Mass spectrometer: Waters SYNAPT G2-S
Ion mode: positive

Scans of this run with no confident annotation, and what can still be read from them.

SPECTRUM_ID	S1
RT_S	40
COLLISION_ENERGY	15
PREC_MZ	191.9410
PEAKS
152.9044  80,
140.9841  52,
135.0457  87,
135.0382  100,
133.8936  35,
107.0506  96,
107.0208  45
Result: Reads as inorganic or metal-containing ion. This scan alone may not settle the call.

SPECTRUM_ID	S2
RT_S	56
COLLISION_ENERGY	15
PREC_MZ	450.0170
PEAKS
316.3691  9,
314.9683  10,
296.9551  12,
250.0917  18 [C8H13N5NaO3+],
248.9488  100,
232.0860  8 [C8H15N3O3P+],
221.1009  10 [C8H14N4NaO2+],
200.9305  14,
136.0658  13,
136.0622  39 [C5H6N5+]
Result: [M+Na]+ of C10H15N5O10P2; best candidate, uncertain: Adenosine 5'-diphosphate, Nc1ncnc2c1ncn2C1OC(COP(=O)(O)OP(=O)(O)O)C(O)C1O. This scan alone may not settle the call.
Candidates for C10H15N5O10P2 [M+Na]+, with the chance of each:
- Adenosine 5'-diphosphate, Nc1ncnc2c1ncn2C1OC(COP(=O)(O)OP(=O)(O)O)C(O)C1O 0.52
- Adenosine 3',5'-diphosphate, Nc1ncnc2c1ncn2C1OC(COP(=O)(O)O)C(OP(=O)(O)O)C1O 0.05
- adenosine-2'-5'-diphosphate, Nc1ncnc2c1ncn2C1OC(COP(=O)(O)O)C(O)C1OP(=O)(O)O 0.04
- Nc1ncnc2c1ncn2C1OC(CO)C(OP(=O)(O)OP(=O)(O)O)C1O 0.03
- not listed 0.36

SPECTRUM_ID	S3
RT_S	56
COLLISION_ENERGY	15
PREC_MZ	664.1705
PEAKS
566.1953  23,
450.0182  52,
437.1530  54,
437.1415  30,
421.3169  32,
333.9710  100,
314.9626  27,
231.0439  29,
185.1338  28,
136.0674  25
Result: No formula scored well. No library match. The spectrum may be mixed.

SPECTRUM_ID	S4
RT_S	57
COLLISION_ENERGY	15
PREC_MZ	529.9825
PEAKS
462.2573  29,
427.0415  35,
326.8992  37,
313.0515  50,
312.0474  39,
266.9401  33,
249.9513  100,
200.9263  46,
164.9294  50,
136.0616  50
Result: Tentative composition C10H16N5NaO13P3+.

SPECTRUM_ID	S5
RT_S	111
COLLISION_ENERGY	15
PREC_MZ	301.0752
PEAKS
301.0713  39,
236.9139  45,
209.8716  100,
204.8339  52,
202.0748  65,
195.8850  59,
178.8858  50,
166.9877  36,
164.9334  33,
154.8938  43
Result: Tentative composition C18H15NaOP+. This ion alone may not settle the call. Some main peaks are unassigned, so the spectrum may be mixed.

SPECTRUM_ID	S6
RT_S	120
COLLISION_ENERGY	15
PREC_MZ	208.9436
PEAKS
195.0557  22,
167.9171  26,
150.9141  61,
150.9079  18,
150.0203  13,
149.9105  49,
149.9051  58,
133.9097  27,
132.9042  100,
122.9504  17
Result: Reads as inorganic or metal-containing ion. The spectrum may be mixed.

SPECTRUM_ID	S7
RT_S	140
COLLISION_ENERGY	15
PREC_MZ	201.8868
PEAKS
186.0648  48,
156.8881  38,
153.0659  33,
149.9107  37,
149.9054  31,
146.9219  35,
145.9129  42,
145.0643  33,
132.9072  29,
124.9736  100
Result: No formula scored well. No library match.

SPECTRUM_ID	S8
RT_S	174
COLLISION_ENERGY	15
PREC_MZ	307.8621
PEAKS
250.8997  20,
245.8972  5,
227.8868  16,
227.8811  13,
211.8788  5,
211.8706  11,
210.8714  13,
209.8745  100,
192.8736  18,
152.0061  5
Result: Reads as inorganic or metal-containing ion.

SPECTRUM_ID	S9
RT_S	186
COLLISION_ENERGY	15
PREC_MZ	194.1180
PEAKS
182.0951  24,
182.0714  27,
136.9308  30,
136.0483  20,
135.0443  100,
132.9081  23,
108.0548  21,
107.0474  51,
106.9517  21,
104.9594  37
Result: Tentative composition C11H16NO2+. The call may need more than this one scan. Some main peaks are unassigned, so the spectrum may be mixed.

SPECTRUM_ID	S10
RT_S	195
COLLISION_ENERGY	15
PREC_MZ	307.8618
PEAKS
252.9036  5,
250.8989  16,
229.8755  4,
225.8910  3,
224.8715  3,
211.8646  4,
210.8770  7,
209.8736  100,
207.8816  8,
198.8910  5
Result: Reads as inorganic or metal-containing ion.

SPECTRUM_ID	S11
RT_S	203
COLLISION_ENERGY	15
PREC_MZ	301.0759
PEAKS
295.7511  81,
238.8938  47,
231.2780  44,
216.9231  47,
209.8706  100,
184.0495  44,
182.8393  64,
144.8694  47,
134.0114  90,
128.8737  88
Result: Tentative composition C18H15NaOP+. This ion alone may not settle the call. Some main peaks are unassigned, so the spectrum may be mixed.

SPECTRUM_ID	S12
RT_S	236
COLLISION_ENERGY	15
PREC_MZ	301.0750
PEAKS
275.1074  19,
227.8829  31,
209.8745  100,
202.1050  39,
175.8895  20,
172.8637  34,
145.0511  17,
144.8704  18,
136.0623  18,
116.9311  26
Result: Ion formula C18H15NaOP+; adduct and structure open. This ion alone may not settle the call. Some main peaks are unassigned, so the spectrum may be mixed.

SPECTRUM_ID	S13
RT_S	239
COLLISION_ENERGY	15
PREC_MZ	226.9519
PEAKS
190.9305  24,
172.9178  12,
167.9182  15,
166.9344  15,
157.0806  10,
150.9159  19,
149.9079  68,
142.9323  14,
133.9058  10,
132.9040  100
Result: No formula scored well. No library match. The spectrum may be mixed.

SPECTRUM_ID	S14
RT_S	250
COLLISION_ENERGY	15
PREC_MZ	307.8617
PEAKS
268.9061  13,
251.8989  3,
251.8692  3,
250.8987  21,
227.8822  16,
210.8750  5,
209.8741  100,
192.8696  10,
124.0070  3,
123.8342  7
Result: Reads as inorganic or metal-containing ion.

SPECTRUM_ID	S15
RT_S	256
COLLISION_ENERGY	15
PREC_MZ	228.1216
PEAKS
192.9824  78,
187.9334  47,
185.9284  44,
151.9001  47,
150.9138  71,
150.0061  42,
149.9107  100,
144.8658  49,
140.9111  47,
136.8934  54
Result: No formula scored well. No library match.

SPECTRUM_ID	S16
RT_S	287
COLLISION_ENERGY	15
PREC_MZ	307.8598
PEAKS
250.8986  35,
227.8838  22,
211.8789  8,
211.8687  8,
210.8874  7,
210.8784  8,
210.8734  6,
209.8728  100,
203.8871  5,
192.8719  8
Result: Reads as inorganic or metal-containing ion.

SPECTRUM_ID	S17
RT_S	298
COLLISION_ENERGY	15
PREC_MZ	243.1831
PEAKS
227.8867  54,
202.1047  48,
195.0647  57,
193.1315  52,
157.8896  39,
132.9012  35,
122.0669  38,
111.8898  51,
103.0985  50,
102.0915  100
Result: No formula scored well. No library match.

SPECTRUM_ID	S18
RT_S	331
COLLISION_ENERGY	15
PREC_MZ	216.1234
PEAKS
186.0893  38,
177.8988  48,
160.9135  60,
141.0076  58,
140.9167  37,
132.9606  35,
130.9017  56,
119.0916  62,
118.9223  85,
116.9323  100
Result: Tentative composition C10H18NO4+. May be an in-source fragment. Some main peaks are unassigned, so the spectrum may be mixed.

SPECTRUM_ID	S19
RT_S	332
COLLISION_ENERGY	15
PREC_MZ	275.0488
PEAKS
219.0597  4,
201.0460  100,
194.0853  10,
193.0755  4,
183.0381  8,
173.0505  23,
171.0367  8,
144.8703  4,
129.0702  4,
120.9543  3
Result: Tentative composition C13H11N2O3S+. This scan alone may not settle the call.

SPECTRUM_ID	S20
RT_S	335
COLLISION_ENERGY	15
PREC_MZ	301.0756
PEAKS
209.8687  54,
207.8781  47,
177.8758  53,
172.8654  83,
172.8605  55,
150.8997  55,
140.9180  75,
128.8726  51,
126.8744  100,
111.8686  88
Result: Tentative composition C18H15NaOP+. This ion alone may not settle the call. Some main peaks are unassigned, so the spectrum may be mixed.

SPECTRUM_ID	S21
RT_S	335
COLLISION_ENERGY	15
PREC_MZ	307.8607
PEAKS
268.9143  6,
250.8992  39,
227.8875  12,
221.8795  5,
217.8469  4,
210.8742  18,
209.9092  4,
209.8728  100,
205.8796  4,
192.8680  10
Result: Reads as inorganic or metal-containing ion.

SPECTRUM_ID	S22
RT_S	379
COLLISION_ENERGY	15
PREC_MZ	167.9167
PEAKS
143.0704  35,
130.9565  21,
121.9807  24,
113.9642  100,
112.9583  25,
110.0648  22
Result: Reads as inorganic or metal-containing ion. This scan alone may not settle the call.

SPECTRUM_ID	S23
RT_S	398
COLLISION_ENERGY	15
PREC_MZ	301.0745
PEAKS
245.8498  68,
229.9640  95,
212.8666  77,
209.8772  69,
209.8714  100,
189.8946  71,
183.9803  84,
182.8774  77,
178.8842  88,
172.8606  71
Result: Ion formula C18H15NaOP+; adduct and structure open. This ion alone may not settle the call. Some main peaks are unassigned, so the spectrum may be mixed.

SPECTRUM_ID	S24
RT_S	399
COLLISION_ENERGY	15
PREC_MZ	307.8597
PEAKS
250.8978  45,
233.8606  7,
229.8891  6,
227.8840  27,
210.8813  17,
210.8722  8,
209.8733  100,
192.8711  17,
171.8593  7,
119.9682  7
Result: Reads as inorganic or metal-containing ion.

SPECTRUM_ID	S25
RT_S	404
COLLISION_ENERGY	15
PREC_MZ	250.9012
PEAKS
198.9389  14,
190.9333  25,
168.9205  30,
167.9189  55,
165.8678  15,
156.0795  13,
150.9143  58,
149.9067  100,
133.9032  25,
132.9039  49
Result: Reads as inorganic or metal-containing ion. The spectrum may be mixed.

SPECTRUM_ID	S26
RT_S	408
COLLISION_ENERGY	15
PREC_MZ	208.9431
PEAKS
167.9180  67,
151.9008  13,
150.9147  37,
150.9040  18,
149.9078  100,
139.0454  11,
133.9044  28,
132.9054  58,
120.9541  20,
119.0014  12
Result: Reads as inorganic or metal-containing ion.

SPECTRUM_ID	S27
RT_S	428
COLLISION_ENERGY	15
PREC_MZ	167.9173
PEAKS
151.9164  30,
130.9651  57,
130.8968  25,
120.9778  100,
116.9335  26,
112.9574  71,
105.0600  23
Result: Reads as inorganic or metal-containing ion. This scan alone may not settle the call.

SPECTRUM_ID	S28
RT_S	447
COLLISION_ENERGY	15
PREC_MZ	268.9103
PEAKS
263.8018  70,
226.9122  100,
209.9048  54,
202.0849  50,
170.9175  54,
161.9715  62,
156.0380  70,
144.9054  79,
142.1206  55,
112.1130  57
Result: No formula scored well. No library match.

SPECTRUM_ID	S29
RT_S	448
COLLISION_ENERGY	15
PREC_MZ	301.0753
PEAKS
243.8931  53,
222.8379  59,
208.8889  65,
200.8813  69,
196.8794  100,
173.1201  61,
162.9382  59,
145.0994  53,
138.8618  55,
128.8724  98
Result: Ion formula C18H15NaOP+; adduct and structure open. This ion alone may not settle the call. Some main peaks are unassigned, so the spectrum may be mixed. The spectrum may be mixed.

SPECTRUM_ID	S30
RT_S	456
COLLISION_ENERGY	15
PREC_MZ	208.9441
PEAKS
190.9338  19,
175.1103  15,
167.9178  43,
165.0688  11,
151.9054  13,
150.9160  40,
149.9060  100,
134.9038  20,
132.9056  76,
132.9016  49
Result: Reads as inorganic or metal-containing ion.
